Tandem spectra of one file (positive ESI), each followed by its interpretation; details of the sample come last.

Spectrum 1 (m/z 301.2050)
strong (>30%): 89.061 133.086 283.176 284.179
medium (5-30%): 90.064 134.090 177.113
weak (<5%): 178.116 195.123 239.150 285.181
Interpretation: Small ions: 89.061 C4H9O2+. No formula scored well. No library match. It comes off at 94 s.

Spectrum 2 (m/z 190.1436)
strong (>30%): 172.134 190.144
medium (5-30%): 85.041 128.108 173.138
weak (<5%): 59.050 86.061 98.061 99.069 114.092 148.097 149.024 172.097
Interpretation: Small ions: 172.134 C9H18NO2+, 128.108 C7H14NO+. No formula scored well. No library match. It comes off at 123 s.

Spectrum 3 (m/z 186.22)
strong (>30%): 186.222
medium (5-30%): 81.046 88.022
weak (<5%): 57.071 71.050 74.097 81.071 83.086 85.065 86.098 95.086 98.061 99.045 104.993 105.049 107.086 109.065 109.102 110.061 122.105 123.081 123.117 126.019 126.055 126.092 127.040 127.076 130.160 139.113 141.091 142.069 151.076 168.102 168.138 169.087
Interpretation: No formula scored well. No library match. It comes off at 137 s.

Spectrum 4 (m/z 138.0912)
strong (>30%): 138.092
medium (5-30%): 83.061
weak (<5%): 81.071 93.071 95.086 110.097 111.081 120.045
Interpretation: Small ions: 95.086 C7H11+, 93.071 C7H9+. No formula scored well. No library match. It comes off at 125 s.

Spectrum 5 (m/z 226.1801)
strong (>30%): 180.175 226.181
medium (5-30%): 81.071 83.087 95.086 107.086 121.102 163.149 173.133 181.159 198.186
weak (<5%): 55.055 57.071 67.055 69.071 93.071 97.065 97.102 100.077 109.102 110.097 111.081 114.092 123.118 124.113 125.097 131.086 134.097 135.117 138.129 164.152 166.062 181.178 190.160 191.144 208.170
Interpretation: Small ions: 163.149 C12H19+, 135.117 C10H15+, 125.097 C8H13O+, 124.113 C8H14N+, 123.118 C9H15+, 121.102 C9H13+, 114.092 C6H12NO+, 111.081 C7H11O+, 110.097 C7H12N+, 109.102 C8H13+, 107.086 C8H11+, 100.077 C5H10NO+, 97.102 C7H13+, 97.065 C6H9O+, 95.086 C7H11+, 93.071 C7H9+. No formula scored well. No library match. It comes off at 122 s.

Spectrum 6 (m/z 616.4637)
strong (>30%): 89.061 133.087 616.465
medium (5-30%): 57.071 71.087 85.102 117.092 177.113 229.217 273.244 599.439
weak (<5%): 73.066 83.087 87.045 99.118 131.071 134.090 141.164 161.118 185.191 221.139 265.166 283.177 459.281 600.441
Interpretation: Small ions: 141.164 C10H21+, 133.087 C6H13O3+, 117.092 C6H13O2+, 99.118 C7H15+, 89.061 C4H9O2+, 87.045 C4H7O2+. No formula scored well. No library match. It comes off at 81 s.

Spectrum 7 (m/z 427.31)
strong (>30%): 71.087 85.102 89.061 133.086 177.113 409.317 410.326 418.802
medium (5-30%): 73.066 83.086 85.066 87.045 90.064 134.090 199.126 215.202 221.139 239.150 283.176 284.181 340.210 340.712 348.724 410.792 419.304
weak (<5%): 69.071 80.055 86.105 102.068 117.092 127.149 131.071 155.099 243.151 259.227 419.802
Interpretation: Small ions: 133.086 C6H13O3+, 89.061 C4H9O2+, 85.066 C5H9O+. No formula scored well. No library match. It comes off at 79 s.

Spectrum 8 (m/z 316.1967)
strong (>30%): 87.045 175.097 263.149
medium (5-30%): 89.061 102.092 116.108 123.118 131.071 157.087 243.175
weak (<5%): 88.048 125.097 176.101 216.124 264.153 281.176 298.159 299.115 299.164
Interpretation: Small ions: 157.087 C8H13O3+, 131.071 C6H11O3+, 123.118 C9H15+, 116.108 C6H14NO+, 102.092 C5H12NO+, 87.045 C4H7O2+. No formula scored well. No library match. It comes off at 138 s.

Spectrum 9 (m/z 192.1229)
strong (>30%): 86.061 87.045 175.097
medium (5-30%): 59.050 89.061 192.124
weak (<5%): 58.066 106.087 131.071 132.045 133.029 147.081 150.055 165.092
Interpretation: Small ions: 89.061 C4H9O2+, 87.045 C4H7O2+. No formula scored well. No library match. It comes off at 141 s.

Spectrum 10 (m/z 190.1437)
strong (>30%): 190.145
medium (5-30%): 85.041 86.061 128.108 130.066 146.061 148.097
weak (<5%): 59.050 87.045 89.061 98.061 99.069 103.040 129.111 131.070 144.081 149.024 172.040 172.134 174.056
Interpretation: Small ions: 172.134 C9H18NO2+, 148.097 C6H14NO3+, 128.108 C7H14NO+. No formula scored well. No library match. It comes off at 147 s.

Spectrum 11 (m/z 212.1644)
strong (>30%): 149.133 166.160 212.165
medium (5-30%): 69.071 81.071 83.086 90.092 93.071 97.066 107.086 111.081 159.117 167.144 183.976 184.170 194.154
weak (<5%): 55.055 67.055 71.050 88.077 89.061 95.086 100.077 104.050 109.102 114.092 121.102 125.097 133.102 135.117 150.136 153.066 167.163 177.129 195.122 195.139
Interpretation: Small ions: 167.144 C11H19O+, 166.160 C11H20N+, 149.133 C11H17+, 135.117 C10H15+, 121.102 C9H13+, 114.092 C6H12NO+, 111.081 C7H11O+, 109.102 C8H13+, 107.086 C8H11+, 100.077 C5H10NO+, 97.066 C6H9O+, 95.086 C7H11+, 93.071 C7H9+, 90.092 C4H12NO+, 89.061 C4H9O2+, 88.077 C4H10NO+, 83.086 C6H11+. No formula scored well. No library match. It comes off at 129 s.

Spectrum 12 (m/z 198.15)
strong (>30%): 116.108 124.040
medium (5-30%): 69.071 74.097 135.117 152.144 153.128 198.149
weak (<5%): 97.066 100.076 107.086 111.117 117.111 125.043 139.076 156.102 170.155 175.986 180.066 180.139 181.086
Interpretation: Small ions: 153.128 C10H17O+, 152.144 C10H18N+, 135.117 C10H15+, 116.108 C6H14NO+. No formula scored well. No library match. It comes off at 136 s.

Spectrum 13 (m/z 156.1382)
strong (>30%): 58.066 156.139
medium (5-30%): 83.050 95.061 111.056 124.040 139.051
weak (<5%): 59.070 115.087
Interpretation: No formula scored well. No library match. It comes off at 149 s.

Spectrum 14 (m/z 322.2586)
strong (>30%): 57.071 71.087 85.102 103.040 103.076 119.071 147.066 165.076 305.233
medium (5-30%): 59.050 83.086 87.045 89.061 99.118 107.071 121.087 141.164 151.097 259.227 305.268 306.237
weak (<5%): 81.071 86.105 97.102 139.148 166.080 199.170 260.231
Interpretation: Small ions: 165.076 C6H13O5+, 151.097 C6H15O4+, 141.164 C10H21+, 121.087 C5H13O3+, 119.071 C5H11O3+, 107.071 C4H11O3+, 103.076 C5H11O2+, 103.040 C4H7O3+, 99.118 C7H15+, 89.061 C4H9O2+. No formula scored well. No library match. It comes off at 112 s.

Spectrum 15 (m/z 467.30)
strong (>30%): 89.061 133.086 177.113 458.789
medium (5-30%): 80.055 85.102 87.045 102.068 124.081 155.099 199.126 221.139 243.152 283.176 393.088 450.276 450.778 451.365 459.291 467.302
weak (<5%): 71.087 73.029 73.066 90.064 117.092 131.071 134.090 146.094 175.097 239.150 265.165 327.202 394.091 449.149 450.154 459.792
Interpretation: Small ions: 133.086 C6H13O3+, 89.061 C4H9O2+, 87.045 C4H7O2+. No formula scored well. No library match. It comes off at 83 s.

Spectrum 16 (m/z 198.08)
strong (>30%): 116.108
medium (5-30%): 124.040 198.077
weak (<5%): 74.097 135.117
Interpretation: Small ions: 116.108 C6H14NO+. No formula scored well. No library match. It comes off at 140 s.

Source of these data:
Sample origin: Avena barbata
MS platform: Q Exactive
Preparation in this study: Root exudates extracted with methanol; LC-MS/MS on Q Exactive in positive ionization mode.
Time: 12 weeks
Extract: methanol
Material: root exudate
Method: positive mode, MS/MS, Q Exactive
Setting: hydroponic culture
Data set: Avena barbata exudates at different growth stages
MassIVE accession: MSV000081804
